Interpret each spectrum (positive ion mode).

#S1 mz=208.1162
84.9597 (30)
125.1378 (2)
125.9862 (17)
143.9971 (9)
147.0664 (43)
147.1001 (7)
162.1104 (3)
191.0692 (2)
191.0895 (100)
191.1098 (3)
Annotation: Precursor loses NH3 to 191.0895. Observed at 5.9 min.

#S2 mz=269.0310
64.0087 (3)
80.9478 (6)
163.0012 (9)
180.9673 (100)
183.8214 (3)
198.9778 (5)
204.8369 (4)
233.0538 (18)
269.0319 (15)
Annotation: Likely inorganic or metal-containing ion. Confidence 0.65. Observed at 6.7 min.

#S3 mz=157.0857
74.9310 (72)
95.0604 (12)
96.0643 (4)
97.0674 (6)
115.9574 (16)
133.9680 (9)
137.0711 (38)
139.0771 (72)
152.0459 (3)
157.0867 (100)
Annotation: Fragments with one fitting formula: 95.0604 C5H7N2+. Observed at 6.8 min.

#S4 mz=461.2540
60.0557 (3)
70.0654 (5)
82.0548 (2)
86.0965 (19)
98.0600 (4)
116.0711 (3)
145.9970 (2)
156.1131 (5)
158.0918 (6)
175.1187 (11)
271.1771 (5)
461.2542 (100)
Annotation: Likely formula C19H36N6O5S ([M+H]+, ion C19H37N6O5S+). Confidence 0.81. Observed at 5.2 min.
Peak assignments: 70.0654: C4H8N+; 86.0965: C5H12N+; 98.0600: C5H8NO+; 116.0711: C5H10NO2+; 156.1131: C7H14N3O+; 158.0918: C6H12N3O2+; 175.1187: C6H15N4O2+; 271.1771: C12H23N4O3+; 461.2542: precursor

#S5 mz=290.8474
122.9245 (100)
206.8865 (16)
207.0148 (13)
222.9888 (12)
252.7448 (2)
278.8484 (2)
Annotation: Likely inorganic or metal-containing ion. Confidence 0.65. Observed at 9.7 min.

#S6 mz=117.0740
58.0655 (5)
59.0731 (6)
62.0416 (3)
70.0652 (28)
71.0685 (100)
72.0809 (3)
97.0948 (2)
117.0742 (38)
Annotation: Precursor loses CH2O2 to 71.0685. Observed at 7.5 min.

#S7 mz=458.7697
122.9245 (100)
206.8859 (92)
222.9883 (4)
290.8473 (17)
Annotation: Likely inorganic or metal-containing ion. A better scan would help confirm this. Confidence 0.78. Observed at 9.5 min.

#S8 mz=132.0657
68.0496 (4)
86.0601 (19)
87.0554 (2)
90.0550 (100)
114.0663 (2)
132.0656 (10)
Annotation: Likely N-acetylalanine, CC(=O)NC(C)C(=O)O (C5H9NO3, [M+H]+). Confidence 0.74. Observed at 8.9 min.
Chance of each structure for C5H9NO3 [M+H]+: N-acetylalanine, CC(=O)NC(C)C(=O)O 74%; not listed 26%
Peak assignments: 68.0496: C4H6N+ loss of CH2O2 + H2O; 86.0601: C4H8NO+ loss of CH2O2; 90.0550: C3H8NO2+ loss of C2H2O; 132.0656: precursor

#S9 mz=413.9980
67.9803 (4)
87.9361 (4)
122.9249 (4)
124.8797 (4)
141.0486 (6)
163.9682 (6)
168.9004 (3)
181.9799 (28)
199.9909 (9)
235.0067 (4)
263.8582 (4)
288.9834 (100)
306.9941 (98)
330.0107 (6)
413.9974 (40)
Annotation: Tentative formulas, best first: C15H13ClN3O5S2+, score 0.14. Observed at 8.6 min.

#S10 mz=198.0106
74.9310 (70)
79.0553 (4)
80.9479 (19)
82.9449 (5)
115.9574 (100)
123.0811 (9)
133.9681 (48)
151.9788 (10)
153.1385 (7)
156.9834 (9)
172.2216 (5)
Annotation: Likely inorganic or metal-containing ion. Confidence 0.80. Observed at 6.6 min.

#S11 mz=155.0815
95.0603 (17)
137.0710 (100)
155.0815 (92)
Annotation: Likely formula C7H10N2O2 ([M+H]+, ion C7H11N2O2+). Confidence 1.00. Observed at 7.5 min.
Peak assignments: 95.0603: C5H7N2+ loss of C2H4O2; 137.0710: C7H9N2O+ loss of H2O; 155.0815: precursor

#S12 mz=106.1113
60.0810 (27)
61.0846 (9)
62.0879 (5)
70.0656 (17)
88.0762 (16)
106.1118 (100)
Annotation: Fragments with one fitting formula: 60.0810 C3H10N+. Observed at 6.3 min.

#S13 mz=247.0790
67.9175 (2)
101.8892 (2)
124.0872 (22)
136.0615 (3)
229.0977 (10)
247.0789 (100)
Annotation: Fragments with one fitting formula: 124.0872 C6H10N3+. Observed at 6.6 min.

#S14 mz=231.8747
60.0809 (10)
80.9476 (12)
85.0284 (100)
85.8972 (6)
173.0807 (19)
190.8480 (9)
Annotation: No confident match or formula. Observed at 6.8 min.

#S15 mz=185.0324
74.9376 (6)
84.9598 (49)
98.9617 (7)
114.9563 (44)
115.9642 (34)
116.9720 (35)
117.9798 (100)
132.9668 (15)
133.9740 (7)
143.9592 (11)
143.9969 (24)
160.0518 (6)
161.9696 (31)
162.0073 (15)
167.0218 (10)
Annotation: Likely inorganic or metal-containing ion. Confidence 0.80. Observed at 9.6 min.

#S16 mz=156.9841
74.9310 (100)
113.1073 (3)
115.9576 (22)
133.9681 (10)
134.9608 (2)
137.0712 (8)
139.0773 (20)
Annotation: Likely inorganic or metal-containing ion. A better scan would help confirm this. Confidence 0.78. Observed at 6.7 min.

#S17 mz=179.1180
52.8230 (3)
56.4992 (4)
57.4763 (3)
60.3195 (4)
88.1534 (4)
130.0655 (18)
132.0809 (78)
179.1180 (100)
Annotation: Ion formula C10H15N2O+; adduct and structure open. Class: Pyridines and derivatives. Confidence 1.00. Observed at 8.3 min.
Peak assignments: 130.0655: C9H8N+ loss of CH7NO; 132.0809: C9H10N+ loss of CH5NO; 179.1180: precursor

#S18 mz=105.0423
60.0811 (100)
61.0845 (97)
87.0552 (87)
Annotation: Ion formula C4H6N2Na+; adduct and structure open. This ion alone may not settle the call. Observed at 7.0 min.

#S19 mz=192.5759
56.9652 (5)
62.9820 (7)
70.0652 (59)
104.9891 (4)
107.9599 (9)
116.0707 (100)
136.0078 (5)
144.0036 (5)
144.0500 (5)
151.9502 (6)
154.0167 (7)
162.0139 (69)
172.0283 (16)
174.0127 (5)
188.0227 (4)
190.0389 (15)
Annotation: Not annotated. Observed at 7.1 min.

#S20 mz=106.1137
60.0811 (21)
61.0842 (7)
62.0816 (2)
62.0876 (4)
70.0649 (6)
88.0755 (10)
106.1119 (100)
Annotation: Unassigned. Observed at 6.3 min.

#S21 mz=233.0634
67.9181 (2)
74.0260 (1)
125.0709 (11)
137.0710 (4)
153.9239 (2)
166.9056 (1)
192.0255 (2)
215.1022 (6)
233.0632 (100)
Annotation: Fragments with one fitting formula: 137.0710 C7H9N2O+, 125.0709 C6H9N2O+. Observed at 7.0 min.

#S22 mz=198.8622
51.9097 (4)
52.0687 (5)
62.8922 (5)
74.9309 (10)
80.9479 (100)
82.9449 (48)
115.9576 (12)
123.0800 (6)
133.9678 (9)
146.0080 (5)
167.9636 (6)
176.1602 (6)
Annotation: Likely inorganic or metal-containing ion. Confidence 0.80. Observed at 6.6 min.

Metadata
Instrument: Q Exactive HF
Preparation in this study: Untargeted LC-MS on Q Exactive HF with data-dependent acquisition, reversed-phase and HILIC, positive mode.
Method: HILIC, positive mode, DDA
Run type: pooled QC
Data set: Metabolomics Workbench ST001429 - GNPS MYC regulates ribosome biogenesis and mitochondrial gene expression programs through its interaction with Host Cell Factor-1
